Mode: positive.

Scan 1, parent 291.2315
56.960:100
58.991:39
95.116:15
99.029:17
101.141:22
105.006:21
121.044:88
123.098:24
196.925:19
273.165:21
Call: No confident match or formula. Observed at 46.2 min.

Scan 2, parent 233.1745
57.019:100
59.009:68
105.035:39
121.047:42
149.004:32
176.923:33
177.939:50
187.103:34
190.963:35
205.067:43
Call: No confident match or formula. Observed at 46.3 min.

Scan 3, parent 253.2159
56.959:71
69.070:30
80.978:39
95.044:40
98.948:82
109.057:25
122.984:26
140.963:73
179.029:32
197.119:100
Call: Unassigned. Observed at 46.3 min.

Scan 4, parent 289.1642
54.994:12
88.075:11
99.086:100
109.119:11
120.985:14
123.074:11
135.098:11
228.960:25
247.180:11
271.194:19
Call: Unknown. Observed at 46.3 min.

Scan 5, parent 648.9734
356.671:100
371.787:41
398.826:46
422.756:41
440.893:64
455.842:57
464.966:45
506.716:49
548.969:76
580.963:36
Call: Likely inorganic or metal-containing ion. Estimated probability 0.65. Observed at 46.3 min.

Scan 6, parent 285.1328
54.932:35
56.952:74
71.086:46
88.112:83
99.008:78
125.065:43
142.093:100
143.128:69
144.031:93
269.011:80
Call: Unassigned. Observed at 46.3 min.

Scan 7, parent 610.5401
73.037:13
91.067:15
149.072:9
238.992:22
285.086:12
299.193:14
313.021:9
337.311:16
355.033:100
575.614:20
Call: Tentative composition C37H72NO5+. Some main peaks are unassigned, so the spectrum may be mixed. Observed at 46.3 min.

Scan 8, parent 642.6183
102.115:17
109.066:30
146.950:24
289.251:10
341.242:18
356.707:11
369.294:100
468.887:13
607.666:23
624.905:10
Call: Tentative composition C43H80NO2+. Some main peaks are unassigned, so the spectrum may be mixed. Observed at 46.3 min.

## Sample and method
Sample origin: Homo sapiens
MS platform: Orbitrap Eclipse
Sample: material: plasma (NIST SRM 1950 reference material); method: MS/MS in quadrupole linear ion trap
Dataset: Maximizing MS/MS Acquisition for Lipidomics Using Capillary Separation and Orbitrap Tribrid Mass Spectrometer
